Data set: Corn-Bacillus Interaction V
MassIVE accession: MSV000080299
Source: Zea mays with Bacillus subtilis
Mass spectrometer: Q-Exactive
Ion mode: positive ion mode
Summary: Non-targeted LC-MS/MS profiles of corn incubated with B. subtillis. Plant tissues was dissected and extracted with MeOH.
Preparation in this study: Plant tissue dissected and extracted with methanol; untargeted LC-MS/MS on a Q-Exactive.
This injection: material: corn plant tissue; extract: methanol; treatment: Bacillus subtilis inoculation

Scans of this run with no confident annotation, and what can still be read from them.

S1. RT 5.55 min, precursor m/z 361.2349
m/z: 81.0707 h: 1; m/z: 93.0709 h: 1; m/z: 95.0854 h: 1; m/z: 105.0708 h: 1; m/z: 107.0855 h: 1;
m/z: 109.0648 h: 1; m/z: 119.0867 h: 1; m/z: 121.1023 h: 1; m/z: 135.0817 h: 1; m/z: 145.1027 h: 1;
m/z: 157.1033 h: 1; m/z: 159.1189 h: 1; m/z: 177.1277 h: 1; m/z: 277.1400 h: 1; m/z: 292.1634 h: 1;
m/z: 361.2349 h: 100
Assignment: Ion C20H34NaO4+, likely [M+Na]+ of C20H34O4; structure open. Confidence 0.86.
Structure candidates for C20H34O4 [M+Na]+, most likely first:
Zoapatanol, CC(C)=CCC(=O)C(C)CCCC1(C)OCC(=CCO)CCC1O (0.19)
CC(C)=CCC(O)C(C)CCCC1(C)OCC2(CC=O)CCC1O2 (0.05)
not listed (0.76)
Assigned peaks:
81.0707 C6H9+
93.0709 C7H9+
95.0854 C7H11+
105.0708 C8H9+
107.0855 C8H11+
109.0648 C7H9O+
177.1277 C12H17O+
277.1400 C14H22NaO4+
361.2349 C20H34NaO4+ (precursor)

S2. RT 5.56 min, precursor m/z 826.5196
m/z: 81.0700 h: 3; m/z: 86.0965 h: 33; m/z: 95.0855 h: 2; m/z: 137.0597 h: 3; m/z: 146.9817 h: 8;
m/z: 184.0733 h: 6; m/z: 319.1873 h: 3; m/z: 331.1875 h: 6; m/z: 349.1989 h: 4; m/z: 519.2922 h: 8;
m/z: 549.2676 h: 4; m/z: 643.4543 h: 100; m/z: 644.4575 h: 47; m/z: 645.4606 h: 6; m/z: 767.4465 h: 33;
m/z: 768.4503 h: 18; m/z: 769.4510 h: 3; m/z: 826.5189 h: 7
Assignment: Ion C42H78NNaO11P+, likely [M+Na]+ of C42H78NO11P; structure open. Class: Glycerophospholipids. Confidence 0.85.
Structure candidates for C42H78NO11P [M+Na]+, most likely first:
CCCCCCCCCCCCCCCC(=O)OCC(COP(=O)([O-])OCC[N+](C)(C)C)OC(=O)CC=CCC1C(O)CC(O)C1C=CC(O)CCCCC (0.15)
CCCCCCCCCCCCCCCC(=O)OC(COC(=O)CC=CCC1C(O)CC(O)C1C=CC(O)CCCCC)COP(=O)([O-])OCC[N+](C)(C)C (0.05)
not listed (0.80)
Assigned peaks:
86.0965 C5H12N+
146.9817 C2H5NaO4P+
767.4465 C39H69NaO11P+
768.4503 C39H70NaO11P+•
826.5189 C42H78NNaO11P+ (precursor)

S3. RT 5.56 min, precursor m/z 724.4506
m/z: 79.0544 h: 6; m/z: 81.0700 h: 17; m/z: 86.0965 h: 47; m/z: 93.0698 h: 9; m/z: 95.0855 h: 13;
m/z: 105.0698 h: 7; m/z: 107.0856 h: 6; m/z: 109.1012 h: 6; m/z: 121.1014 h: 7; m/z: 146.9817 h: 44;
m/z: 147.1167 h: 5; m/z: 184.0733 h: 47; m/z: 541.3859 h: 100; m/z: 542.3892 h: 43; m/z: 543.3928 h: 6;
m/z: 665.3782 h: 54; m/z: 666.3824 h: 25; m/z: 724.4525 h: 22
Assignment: Losses from the precursor: C3H9N to 665.3782. By mass alone: 109.1012 C8H13+, 107.0856 C8H11+, 105.0698 C8H9+, 95.0855 C7H11+, 93.0698 C7H9+, 86.0965 C5H12N+, 81.0700 C6H9+, 79.0544 C6H7+.

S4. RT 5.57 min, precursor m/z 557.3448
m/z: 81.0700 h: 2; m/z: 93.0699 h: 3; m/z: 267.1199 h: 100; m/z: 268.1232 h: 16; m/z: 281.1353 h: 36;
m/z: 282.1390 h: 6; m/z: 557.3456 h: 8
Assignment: Ion formula probably C31H50NaO7+. Another ion of the same compound would help confirm this. Confidence 0.83.
Assigned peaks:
267.1199 C12H20NaO5+
281.1353 C13H22NaO5+
557.3456 C31H50NaO7+ (precursor)

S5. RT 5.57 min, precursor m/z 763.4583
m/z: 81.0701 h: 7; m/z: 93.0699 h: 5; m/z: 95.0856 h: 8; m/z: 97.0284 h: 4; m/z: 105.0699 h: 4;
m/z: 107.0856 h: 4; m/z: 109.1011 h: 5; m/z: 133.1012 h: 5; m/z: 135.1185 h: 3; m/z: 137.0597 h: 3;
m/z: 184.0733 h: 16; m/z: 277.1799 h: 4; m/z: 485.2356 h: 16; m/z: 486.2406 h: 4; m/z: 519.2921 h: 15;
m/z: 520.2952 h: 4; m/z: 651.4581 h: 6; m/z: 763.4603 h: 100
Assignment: By mass alone: 133.1012 C10H13+, 109.1011 C8H13+, 107.0856 C8H11+, 105.0699 C8H9+, 95.0856 C7H11+, 93.0699 C7H9+, 81.0701 C6H9+.

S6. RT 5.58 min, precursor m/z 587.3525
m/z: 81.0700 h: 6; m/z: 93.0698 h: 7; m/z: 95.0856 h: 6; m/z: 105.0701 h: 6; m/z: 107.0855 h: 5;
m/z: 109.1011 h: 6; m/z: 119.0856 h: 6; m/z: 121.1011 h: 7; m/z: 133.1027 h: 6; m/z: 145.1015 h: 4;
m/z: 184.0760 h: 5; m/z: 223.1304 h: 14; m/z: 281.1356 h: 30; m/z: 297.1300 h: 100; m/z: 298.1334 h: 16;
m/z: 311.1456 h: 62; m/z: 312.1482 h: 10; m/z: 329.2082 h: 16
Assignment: By mass alone: 119.0856 C9H11+, 109.1011 C8H13+, 107.0855 C8H11+, 105.0701 C8H9+, 95.0856 C7H11+, 93.0698 C7H9+, 81.0700 C6H9+.

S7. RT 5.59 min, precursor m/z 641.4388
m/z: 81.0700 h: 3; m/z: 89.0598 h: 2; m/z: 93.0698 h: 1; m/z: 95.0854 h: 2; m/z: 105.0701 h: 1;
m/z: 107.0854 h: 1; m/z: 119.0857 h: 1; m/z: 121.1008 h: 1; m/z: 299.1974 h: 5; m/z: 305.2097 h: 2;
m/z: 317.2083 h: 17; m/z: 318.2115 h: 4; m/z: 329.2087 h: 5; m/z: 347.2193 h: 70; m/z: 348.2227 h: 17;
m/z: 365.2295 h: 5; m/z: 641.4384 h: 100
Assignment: Ion C37H62NaO7+, likely [M+Na]+ of C37H62O7; structure open. Confidence 0.77.
Assigned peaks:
299.1974 C18H28NaO2+
317.2083 C18H30NaO3+
329.2087 C19H30NaO3+
347.2193 C19H32NaO4+
365.2295 C19H34NaO5+
641.4384 C37H62NaO7+ (precursor)

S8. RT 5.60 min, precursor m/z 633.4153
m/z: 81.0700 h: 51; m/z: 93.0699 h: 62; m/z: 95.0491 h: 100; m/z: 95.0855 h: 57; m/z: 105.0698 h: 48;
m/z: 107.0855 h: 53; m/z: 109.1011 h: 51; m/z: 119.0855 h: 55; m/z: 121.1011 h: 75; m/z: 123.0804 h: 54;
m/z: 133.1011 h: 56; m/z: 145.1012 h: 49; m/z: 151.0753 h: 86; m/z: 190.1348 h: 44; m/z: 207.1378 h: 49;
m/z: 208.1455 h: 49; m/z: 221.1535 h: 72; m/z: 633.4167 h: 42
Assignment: Ion C31H62NaO11+, likely [M+Na]+ of C31H62O11; structure open. Another ion of the same compound would help confirm this. Confidence 0.73.
Assigned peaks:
81.0700 C6H9+
93.0699 C7H9+
95.0491 C6H7O+
95.0855 C7H11+
105.0698 C8H9+
107.0855 C8H11+
109.1011 C8H13+
119.0855 C9H11+
123.0804 C8H11O+
133.1011 C10H13+
145.1012 C11H13+
151.0753 C9H11O2+
190.1348 C13H18O+•
207.1378 C13H19O2+
208.1455 C13H20O2+•
221.1535 C14H21O2+
633.4167 C31H62NaO11+ (precursor)
